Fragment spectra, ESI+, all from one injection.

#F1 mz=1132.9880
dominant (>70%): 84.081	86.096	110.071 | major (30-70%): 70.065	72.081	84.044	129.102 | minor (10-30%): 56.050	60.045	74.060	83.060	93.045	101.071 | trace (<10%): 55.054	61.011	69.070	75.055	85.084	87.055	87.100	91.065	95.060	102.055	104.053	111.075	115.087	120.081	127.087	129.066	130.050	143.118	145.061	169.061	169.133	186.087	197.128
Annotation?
Small ions: 169.133 C9H17N2O+, 143.118 C7H15N2O+, 129.102 C6H13N2O+, 129.066 C5H9N2O2+, 110.071 C5H8N3+, 102.055 C4H8NO2+, 101.071 C4H9N2O+, 95.060 C5H7N2+, 93.045 C5H5N2+, 86.096 C5H12N+, 84.081 C5H10N+, 84.044 C4H6NO+, 83.060 C4H7N2+, 75.055 C2H7N2O+, 74.060 C3H8NO+, 72.081 C4H10N+, 70.065 C4H8N+, 69.070 C5H9+, 60.045 C2H6NO+, 56.050 C3H6N+, 55.054 C4H7+. RT = 248 s

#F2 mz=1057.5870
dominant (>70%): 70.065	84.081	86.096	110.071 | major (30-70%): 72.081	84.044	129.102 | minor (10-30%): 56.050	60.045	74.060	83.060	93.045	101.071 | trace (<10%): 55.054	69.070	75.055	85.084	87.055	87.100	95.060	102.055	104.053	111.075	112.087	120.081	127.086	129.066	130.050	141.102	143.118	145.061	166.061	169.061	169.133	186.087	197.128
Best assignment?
Small ions: 169.133 C9H17N2O+, 145.061 C5H9N2O3+, 143.118 C7H15N2O+, 130.050 C5H8NO3+, 129.102 C6H13N2O+, 129.066 C5H9N2O2+, 110.071 C5H8N3+, 102.055 C4H8NO2+, 101.071 C4H9N2O+, 93.045 C5H5N2+, 86.096 C5H12N+, 84.081 C5H10N+, 84.044 C4H6NO+, 83.060 C4H7N2+, 74.060 C3H8NO+, 72.081 C4H10N+, 70.065 C4H8N+, 69.070 C5H9+, 60.045 C2H6NO+, 56.050 C3H6N+, 55.054 C4H7+. RT = 248 s

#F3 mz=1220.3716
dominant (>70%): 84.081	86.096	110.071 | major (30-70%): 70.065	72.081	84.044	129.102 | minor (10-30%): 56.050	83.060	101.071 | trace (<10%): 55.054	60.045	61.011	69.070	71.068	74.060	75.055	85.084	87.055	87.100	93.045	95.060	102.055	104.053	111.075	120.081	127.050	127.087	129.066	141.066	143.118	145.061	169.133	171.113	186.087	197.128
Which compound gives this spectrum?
Small ions: 169.133 C9H17N2O+, 145.061 C5H9N2O3+, 143.118 C7H15N2O+, 129.102 C6H13N2O+, 127.087 C6H11N2O+, 110.071 C5H8N3+, 101.071 C4H9N2O+, 95.060 C5H7N2+, 93.045 C5H5N2+, 86.096 C5H12N+, 84.081 C5H10N+, 84.044 C4H6NO+, 83.060 C4H7N2+, 75.055 C2H7N2O+, 74.060 C3H8NO+, 72.081 C4H10N+, 70.065 C4H8N+, 60.045 C2H6NO+, 56.050 C3H6N+, 55.054 C4H7+. RT = 248 s

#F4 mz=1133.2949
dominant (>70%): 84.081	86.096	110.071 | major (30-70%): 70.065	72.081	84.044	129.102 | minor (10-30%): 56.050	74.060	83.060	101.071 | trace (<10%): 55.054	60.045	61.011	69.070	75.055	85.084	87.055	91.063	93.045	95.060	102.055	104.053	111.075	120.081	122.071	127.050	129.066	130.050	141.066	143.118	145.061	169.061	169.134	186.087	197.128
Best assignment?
Small ions: 169.134 C9H17N2O+, 145.061 C5H9N2O3+, 143.118 C7H15N2O+, 130.050 C5H8NO3+, 129.102 C6H13N2O+, 110.071 C5H8N3+, 101.071 C4H9N2O+, 95.060 C5H7N2+, 93.045 C5H5N2+, 86.096 C5H12N+, 84.081 C5H10N+, 84.044 C4H6NO+, 83.060 C4H7N2+, 75.055 C2H7N2O+, 74.060 C3H8NO+, 72.081 C4H10N+, 70.065 C4H8N+, 69.070 C5H9+, 60.045 C2H6NO+, 56.050 C3H6N+, 55.054 C4H7+. RT = 249 s

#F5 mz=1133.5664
dominant (>70%): 70.065 [C4H8N+]	84.081 [C5H10N+]	86.096 [C5H12N+]	110.071 [C5H8N3+] | major (30-70%): 72.081 [C4H10N+]	84.044 [C4H6NO+]	129.102 [C6H13N2O+] | minor (10-30%): 56.050 [C3H6N+]	74.060 [C3H8NO+]	83.060 [C4H7N2+]	101.071 [C4H9N2O+] | trace (<10%): 55.054 [C4H7+]	60.045 [C2H6NO+]	69.070 [C5H9+]	71.068	75.055 [C2H7N2O+]	85.084	87.055 [C3H7N2O+]	87.100	93.045 [C5H5N2+]	95.060 [C5H7N2+]	102.055 [C4H8NO2+]	104.053	111.075	120.081 [C8H10N+]	122.071 [C6H8N3+]	129.066 [C5H9N2O2+]	130.050 [C5H8NO3+]	141.066	143.118 [C7H15N2O+]	145.061 [C5H9N2O3+]	169.061 [C7H9N2O3+]	169.133 [C9H17N2O+]	173.128	186.087 [C7H12N3O3+]	197.128 [C10H17N2O2+]
Annotation?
Likely formula C25H41N5O9 ([2M+Na]+, ion C50H82N10NaO18+). Another ion of the same compound would help confirm this. Confidence 0.83. RT = 249 s

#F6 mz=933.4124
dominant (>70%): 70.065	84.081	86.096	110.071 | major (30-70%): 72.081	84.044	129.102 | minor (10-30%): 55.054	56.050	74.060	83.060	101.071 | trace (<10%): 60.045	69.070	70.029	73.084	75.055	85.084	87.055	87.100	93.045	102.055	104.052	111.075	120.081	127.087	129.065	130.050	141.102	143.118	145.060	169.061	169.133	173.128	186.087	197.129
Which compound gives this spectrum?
Small ions: 143.118 C7H15N2O+, 130.050 C5H8NO3+, 129.102 C6H13N2O+, 129.065 C5H9N2O2+, 110.071 C5H8N3+, 101.071 C4H9N2O+, 93.045 C5H5N2+, 87.055 C3H7N2O+, 86.096 C5H12N+, 84.081 C5H10N+, 84.044 C4H6NO+, 83.060 C4H7N2+, 75.055 C2H7N2O+, 74.060 C3H8NO+, 72.081 C4H10N+, 70.065 C4H8N+, 69.070 C5H9+, 60.045 C2H6NO+, 56.050 C3H6N+, 55.054 C4H7+. RT = 249 s

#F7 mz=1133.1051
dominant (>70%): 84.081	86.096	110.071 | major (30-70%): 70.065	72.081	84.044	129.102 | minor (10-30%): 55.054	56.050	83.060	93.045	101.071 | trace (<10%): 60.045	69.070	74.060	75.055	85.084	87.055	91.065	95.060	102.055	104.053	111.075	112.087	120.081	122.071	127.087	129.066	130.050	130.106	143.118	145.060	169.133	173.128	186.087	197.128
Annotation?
Small ions: 169.133 C9H17N2O+, 145.060 C5H9N2O3+, 143.118 C7H15N2O+, 130.050 C5H8NO3+, 129.102 C6H13N2O+, 129.066 C5H9N2O2+, 110.071 C5H8N3+, 102.055 C4H8NO2+, 101.071 C4H9N2O+, 93.045 C5H5N2+, 86.096 C5H12N+, 84.081 C5H10N+, 84.044 C4H6NO+, 83.060 C4H7N2+, 75.055 C2H7N2O+, 74.060 C3H8NO+, 72.081 C4H10N+, 70.065 C4H8N+, 69.070 C5H9+, 60.045 C2H6NO+, 56.050 C3H6N+, 55.054 C4H7+. RT = 249 s

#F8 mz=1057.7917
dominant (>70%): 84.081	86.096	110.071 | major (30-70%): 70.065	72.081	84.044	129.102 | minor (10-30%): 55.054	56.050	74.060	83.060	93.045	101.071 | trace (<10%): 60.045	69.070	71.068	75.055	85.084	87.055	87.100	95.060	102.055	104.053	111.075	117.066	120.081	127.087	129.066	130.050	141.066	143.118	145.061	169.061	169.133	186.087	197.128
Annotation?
Small ions: 169.133 C9H17N2O+, 145.061 C5H9N2O3+, 143.118 C7H15N2O+, 130.050 C5H8NO3+, 129.102 C6H13N2O+, 129.066 C5H9N2O2+, 120.081 C8H10N+, 110.071 C5H8N3+, 101.071 C4H9N2O+, 95.060 C5H7N2+, 93.045 C5H5N2+, 86.096 C5H12N+, 84.081 C5H10N+, 84.044 C4H6NO+, 83.060 C4H7N2+, 74.060 C3H8NO+, 72.081 C4H10N+, 70.065 C4H8N+, 69.070 C5H9+, 60.045 C2H6NO+, 56.050 C3H6N+, 55.054 C4H7+. RT = 249 s

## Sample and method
Organism or sample type: Mus musculus
MS platform: Q Exactive
Preparation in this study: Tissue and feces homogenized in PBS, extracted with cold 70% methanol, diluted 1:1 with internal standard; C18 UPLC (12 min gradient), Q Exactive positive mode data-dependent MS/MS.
This injection: material: kidney; extract: 70% methanol; genotype: Baat knockout
Project: BAAT knockout mouse metabolome
